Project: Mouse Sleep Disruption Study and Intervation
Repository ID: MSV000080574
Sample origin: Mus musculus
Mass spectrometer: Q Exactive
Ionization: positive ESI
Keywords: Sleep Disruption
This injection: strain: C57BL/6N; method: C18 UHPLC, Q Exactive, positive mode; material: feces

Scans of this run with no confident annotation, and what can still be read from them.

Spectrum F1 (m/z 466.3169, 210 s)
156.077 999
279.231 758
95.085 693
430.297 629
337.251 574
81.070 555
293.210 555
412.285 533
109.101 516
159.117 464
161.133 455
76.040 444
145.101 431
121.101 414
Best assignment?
Ion formula probably C26H44NO6+. Likely class: Steroids and steroid derivatives.
Peak formulas, by exact mass: 76.040 = C2H6NO2+ | 81.070 = C6H9+ | 95.085 = C7H11+ | 109.101 = C8H13+ | 145.101 = C11H13+ | 159.117 = C12H15+ | 161.133 = C12H17+ | 279.231 = C18H31O2+ loss of C8H13NO4 | 293.210 = C18H29O3+ loss of C8H15NO3 | 337.251 = C24H33O+ loss of C2H11NO5 | 412.285 = C26H38NO3+ loss of 3 H2O | 430.297 = C26H40NO4+ loss of 2 H2O

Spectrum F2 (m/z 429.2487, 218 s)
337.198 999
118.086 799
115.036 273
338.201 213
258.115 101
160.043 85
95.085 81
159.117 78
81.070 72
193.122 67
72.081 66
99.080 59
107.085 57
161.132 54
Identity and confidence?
Low-mass fragments fit 161.132 C12H17+, 159.117 C12H15+, 118.086 C5H12NO2+, 107.085 C8H11+, 95.085 C7H11+, 81.070 C6H9+, 72.081 C4H10N+.

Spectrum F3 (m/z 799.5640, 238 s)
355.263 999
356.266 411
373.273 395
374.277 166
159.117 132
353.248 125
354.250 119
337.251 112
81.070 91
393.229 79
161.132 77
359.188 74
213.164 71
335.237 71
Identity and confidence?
Low-mass fragments fit 161.132 C12H17+, 159.117 C12H15+, 81.070 C6H9+.

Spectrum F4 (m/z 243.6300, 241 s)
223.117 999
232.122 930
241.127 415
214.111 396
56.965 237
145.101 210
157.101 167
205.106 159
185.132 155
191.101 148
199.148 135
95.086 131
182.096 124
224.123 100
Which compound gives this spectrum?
Not annotated.

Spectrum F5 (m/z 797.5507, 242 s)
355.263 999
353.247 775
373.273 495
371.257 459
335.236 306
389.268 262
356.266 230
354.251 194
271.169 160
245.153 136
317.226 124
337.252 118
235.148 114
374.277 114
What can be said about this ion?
No confident match or formula.

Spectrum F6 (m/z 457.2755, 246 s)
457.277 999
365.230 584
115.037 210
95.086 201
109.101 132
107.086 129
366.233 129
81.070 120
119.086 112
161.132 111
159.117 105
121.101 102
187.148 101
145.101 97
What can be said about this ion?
Low-mass fragments fit 161.132 C12H17+, 159.117 C12H15+, 145.101 C11H13+, 119.086 C9H11+, 109.101 C8H13+, 107.086 C8H11+, 95.086 C7H11+, 81.070 C6H9+.

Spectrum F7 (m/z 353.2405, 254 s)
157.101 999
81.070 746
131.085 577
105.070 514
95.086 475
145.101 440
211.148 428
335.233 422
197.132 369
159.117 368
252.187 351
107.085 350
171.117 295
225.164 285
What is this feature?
Low-mass fragments fit 145.101 C11H13+, 131.085 C10H11+, 107.085 C8H11+, 105.070 C8H9+, 95.086 C7H11+, 81.070 C6H9+.

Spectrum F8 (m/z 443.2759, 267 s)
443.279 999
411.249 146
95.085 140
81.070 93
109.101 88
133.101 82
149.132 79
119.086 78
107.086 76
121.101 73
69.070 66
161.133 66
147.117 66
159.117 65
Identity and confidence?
Ranked ion formulas (unconfirmed): C22H39N2O7+ (score 0.11, explains 100%). Losses from the precursor: CH4O to 411.249. Low-mass fragments fit 161.133 C12H17+, 159.117 C12H15+, 149.132 C11H17+, 147.117 C11H15+, 133.101 C10H13+, 119.086 C9H11+, 109.101 C8H13+, 107.086 C8H11+, 95.085 C7H11+, 81.070 C6H9+, 69.070 C5H9+.

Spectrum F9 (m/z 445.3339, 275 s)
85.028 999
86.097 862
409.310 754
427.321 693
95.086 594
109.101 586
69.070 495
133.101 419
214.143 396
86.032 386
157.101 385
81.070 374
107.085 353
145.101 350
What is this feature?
Low-mass fragments fit 157.101 C12H13+, 145.101 C11H13+, 133.101 C10H13+, 109.101 C8H13+, 107.085 C8H11+, 95.086 C7H11+, 86.097 C5H12N+, 85.028 C4H5O2+, 81.070 C6H9+, 69.070 C5H9+.

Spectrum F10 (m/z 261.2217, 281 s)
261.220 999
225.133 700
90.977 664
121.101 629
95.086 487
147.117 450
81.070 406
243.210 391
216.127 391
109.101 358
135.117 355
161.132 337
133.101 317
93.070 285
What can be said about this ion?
Ion formula C18H29O+; adduct and structure open.
Peak formulas, by exact mass: 81.070 = C6H9+ loss of C12H20O | 93.070 = C7H9+ loss of C11H20O | 95.086 = C7H11+ loss of C11H18O | 109.101 = C8H13+ loss of C10H16O | 133.101 = C10H13+ loss of C8H16O | 135.117 = C10H15+ loss of C8H14O | 147.117 = C11H15+ loss of C7H14O | 161.132 = C12H17+ loss of C6H12O | 243.210 = C18H27+ loss of H2O | 261.220 = C18H29O+ (precursor)

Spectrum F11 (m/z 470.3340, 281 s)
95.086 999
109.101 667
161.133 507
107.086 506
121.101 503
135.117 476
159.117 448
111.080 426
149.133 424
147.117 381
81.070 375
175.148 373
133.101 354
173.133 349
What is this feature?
Low-mass fragments fit 173.133 C13H17+, 161.133 C12H17+, 159.117 C12H15+, 149.133 C11H17+, 147.117 C11H15+, 135.117 C10H15+, 133.101 C10H13+, 109.101 C8H13+, 107.086 C8H11+, 95.086 C7H11+, 81.070 C6H9+.

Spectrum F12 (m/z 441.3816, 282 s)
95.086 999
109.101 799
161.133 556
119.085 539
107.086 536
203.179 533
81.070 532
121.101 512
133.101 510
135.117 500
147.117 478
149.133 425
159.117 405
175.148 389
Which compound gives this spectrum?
Ranked ion formulas (unconfirmed): C29H49N2O+ (score 0.33, explains 100%). Low-mass fragments fit 161.133 C12H17+, 159.117 C12H15+, 149.133 C11H17+, 147.117 C11H15+, 135.117 C10H15+, 133.101 C10H13+, 119.085 C9H11+, 109.101 C8H13+, 107.086 C8H11+, 95.086 C7H11+, 81.070 C6H9+.

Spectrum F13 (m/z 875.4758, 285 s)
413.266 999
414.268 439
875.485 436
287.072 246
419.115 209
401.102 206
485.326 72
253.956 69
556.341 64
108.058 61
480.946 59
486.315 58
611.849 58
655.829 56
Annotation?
C45H72NaO15+; most likely C45H72O15 as [M+Na]+. No structure assigned. Another ion of the same compound would help confirm this.
Peak formulas, by exact mass: 287.072 = C10H16NaO8+ | 401.102 = C24H17O6+ | 875.485 = C45H72NaO15+ (precursor)

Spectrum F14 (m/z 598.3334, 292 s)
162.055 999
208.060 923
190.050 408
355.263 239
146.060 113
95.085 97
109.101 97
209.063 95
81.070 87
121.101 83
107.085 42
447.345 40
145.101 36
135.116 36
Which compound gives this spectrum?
Low-mass fragments fit 109.101 C8H13+, 95.085 C7H11+, 81.070 C6H9+.

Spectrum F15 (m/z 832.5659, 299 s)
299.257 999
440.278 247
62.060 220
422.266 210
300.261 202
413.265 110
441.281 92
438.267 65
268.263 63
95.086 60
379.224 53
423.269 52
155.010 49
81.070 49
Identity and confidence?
Low-mass fragments fit 95.086 C7H11+, 62.060 C2H8NO+.

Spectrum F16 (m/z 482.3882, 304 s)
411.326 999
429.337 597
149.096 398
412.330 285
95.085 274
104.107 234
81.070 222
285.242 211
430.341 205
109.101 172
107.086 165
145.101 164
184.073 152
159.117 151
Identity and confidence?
Low-mass fragments fit 159.117 C12H15+, 145.101 C11H13+, 109.101 C8H13+, 107.086 C8H11+, 104.107 C5H14NO+, 95.085 C7H11+, 81.070 C6H9+.

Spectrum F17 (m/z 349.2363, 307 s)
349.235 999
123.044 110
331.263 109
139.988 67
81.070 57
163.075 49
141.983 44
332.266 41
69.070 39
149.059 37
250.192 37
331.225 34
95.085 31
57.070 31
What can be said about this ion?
Ion formula probably C21H33O4+. This scan alone may not settle the call.
Peak formulas, by exact mass: 57.070 = C4H9+ | 69.070 = C5H9+ | 81.070 = C6H9+ | 95.085 = C7H11+ | 123.044 = C7H7O2+ | 149.059 = C9H9O2+ | 163.075 = C10H11O2+ loss of C11H22O2 | 250.192 = C16H26O2+• | 331.225 = C21H31O3+ loss of H2O | 349.235 = C21H33O4+ (precursor)

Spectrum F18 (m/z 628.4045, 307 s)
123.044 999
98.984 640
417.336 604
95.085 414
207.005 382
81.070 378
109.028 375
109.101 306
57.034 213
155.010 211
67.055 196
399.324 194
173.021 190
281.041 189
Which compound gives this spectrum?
Low-mass fragments fit 109.101 C8H13+, 95.085 C7H11+, 81.070 C6H9+, 67.055 C5H7+, 57.034 C3H5O+.
